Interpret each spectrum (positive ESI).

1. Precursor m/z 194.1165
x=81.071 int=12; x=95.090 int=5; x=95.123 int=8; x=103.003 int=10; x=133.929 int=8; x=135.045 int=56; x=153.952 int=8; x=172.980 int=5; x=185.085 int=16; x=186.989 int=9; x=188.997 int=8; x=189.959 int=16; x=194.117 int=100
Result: The ion is C11H16NO2+. This scan alone may not settle the call. It comes off at 10.6 min.

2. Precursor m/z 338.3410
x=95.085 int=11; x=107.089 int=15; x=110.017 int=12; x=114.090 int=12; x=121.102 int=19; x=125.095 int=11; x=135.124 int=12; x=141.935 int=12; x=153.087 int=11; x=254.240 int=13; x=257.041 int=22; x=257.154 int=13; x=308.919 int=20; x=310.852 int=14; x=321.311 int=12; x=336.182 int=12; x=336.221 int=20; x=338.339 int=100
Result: Ion formula probably C22H44NO+. This scan alone may not settle the call. It comes off at 11.1 min.

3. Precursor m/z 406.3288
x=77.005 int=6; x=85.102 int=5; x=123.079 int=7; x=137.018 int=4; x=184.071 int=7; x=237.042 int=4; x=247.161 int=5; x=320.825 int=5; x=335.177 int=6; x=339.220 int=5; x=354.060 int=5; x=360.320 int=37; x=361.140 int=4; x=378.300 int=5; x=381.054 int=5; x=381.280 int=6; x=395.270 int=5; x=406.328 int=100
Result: The ion is C23H45NNaO3+. Another ion of the same compound would help confirm this. It comes off at 10.3 min.

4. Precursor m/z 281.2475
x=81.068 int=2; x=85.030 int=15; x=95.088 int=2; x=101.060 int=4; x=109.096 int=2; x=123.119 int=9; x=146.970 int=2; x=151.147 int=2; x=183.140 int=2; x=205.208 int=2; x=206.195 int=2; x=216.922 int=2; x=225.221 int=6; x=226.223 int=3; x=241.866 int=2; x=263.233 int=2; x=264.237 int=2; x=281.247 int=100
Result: The ion is C18H33O2+. It comes off at 10.1 min.

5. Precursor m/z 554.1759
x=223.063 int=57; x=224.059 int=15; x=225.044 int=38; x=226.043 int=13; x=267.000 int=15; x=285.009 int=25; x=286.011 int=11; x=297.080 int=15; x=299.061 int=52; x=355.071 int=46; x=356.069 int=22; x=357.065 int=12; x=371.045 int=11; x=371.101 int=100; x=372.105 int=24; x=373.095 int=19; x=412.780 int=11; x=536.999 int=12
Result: Likely siloxane background ion. It comes off at 10.2 min.

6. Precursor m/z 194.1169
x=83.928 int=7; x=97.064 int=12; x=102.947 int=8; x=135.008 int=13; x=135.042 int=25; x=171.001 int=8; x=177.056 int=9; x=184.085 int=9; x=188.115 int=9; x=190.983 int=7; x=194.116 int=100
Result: Ion formula probably C11H16NO2+. It comes off at 10.7 min.

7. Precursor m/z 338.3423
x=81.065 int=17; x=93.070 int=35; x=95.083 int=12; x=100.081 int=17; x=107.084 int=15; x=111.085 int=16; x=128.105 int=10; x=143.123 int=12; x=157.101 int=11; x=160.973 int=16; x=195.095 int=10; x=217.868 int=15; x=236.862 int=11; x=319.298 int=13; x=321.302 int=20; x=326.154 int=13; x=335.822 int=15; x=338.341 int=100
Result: Ion formula probably C22H44NO+. This scan alone may not settle the call. It comes off at 11.0 min.

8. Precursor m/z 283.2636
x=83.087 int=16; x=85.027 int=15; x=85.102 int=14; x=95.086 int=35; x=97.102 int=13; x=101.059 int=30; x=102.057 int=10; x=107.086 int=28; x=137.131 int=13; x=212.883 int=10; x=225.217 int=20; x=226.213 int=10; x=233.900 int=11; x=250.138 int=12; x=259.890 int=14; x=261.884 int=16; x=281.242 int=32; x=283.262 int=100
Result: Ion formula probably C18H35O2+. It comes off at 10.2 min.

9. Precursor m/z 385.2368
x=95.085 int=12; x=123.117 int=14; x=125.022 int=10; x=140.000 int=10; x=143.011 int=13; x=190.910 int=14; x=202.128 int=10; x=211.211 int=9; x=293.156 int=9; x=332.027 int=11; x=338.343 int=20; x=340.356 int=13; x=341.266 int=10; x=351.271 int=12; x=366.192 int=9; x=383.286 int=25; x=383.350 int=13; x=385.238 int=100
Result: Ion formula probably C24H33O4+. It comes off at 10.6 min.

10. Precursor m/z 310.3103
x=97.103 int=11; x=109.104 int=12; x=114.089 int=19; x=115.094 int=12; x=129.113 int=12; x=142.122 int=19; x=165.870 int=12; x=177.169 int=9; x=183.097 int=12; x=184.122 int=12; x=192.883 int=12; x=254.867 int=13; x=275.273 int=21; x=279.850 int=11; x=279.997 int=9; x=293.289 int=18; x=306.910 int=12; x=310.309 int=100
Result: Ion formula probably C20H40NO+. Much of the strong signal is not assigned to this ion. It comes off at 10.4 min.

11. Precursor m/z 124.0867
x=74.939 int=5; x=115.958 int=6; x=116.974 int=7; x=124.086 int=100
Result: Ion formula probably C6H10N3+. This scan alone may not settle the call. It comes off at 10.9 min.

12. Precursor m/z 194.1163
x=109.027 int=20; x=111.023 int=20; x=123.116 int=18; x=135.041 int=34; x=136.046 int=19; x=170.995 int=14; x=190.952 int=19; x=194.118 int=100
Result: Ion formula probably C11H16NO2+. This scan alone may not settle the call. It comes off at 10.7 min.

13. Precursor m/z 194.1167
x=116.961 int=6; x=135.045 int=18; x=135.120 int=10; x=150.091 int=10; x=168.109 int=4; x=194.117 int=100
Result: Likely formula C11H15NO2 ([M+H]+, ion C11H16NO2+). It comes off at 10.7 min.
Fragment ions: 135.045: C8H7O2+ (loss of C3H9N); 150.091: C9H12NO+ (loss of C2H4O); 194.117: precursor

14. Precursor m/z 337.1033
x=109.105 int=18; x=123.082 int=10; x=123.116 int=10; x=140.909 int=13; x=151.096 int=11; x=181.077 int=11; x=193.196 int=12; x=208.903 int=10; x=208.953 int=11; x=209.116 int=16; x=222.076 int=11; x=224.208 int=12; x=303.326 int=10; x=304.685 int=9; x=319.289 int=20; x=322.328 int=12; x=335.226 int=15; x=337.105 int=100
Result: Small ions: 123.116 C9H15+. No confident formula. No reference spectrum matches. It comes off at 10.7 min.

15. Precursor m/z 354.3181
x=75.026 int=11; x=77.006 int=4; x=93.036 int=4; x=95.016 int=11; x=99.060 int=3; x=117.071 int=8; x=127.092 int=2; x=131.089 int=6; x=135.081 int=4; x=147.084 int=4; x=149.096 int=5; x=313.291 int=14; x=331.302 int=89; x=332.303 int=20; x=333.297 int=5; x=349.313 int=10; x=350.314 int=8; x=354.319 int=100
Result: Small ions: 149.096 C10H13O+, 117.071 C9H9+. No confident formula. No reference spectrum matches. It comes off at 10.9 min.

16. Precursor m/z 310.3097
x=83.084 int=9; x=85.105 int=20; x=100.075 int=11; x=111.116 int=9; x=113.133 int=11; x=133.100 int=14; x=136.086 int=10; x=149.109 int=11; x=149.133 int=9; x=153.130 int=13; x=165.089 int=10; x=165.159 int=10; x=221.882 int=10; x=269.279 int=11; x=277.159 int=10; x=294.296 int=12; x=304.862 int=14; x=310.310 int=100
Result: Ion formula probably C20H40NO+. This scan alone may not settle the call. It comes off at 10.4 min.

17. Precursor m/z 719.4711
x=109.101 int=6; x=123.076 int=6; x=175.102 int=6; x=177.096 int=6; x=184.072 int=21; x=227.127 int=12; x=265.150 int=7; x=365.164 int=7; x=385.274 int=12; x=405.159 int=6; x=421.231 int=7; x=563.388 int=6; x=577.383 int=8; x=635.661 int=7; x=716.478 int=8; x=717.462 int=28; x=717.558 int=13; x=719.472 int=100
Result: Small ions: 109.101 C8H13+. No confident formula. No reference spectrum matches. It comes off at 11.0 min.

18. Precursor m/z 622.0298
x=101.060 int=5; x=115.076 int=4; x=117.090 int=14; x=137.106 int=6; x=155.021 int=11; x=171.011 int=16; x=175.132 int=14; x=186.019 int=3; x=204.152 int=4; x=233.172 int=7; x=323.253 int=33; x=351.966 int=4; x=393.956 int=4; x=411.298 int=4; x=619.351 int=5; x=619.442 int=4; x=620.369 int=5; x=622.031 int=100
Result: Small ions: 115.076 C6H11O2+. No confident formula. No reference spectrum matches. It comes off at 10.3 min.

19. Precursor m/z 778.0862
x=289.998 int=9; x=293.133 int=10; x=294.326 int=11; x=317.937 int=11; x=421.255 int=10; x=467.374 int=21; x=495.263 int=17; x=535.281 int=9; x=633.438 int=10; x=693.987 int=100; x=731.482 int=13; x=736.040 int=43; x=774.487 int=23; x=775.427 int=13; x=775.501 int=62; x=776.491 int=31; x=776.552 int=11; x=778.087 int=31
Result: Neutral losses: C3H6 to 736.040. No confident formula. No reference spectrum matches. It comes off at 11.0 min.

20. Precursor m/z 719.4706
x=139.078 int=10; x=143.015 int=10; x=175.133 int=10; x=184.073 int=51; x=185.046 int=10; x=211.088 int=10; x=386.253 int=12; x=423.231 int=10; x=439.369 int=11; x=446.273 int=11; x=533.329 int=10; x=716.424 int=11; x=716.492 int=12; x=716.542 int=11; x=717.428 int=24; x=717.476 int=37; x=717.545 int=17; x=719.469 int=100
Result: No confident formula. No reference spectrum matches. It comes off at 10.9 min.

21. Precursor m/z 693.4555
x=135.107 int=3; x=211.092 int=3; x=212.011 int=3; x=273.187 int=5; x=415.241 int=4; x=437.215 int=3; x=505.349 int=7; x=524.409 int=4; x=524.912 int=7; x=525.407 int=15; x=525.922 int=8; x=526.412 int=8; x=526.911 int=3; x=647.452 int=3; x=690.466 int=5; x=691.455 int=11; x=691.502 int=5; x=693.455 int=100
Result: Neutral losses: CH2O2 to 647.452. No confident formula. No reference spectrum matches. It comes off at 10.9 min.

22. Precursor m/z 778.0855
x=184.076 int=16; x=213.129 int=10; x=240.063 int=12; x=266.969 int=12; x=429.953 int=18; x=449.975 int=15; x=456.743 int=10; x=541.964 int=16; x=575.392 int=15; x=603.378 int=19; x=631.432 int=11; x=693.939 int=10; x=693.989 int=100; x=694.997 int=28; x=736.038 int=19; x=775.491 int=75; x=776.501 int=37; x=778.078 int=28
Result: Neutral losses: C3H6 to 736.038. No confident formula. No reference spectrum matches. It comes off at 10.8 min.

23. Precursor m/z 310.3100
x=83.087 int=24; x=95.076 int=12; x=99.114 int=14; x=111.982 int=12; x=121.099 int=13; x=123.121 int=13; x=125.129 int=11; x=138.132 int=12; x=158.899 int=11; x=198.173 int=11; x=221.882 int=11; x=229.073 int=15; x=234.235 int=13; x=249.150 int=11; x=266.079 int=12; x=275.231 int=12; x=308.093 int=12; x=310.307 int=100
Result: Ion formula probably C20H40NO+. This scan alone may not settle the call. Much of the strong signal is not assigned to this ion. It comes off at 10.4 min.

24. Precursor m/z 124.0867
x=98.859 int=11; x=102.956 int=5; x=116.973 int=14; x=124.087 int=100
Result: Ion formula probably C6H10N3+. It comes off at 11.0 min.

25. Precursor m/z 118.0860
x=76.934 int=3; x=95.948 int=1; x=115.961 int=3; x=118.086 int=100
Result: Ion formula probably C5H12NO2+. It comes off at 10.3 min.

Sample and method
Acquired on: maXis
Run details: run type: blank
Title: CalTech murine model autism study
Repository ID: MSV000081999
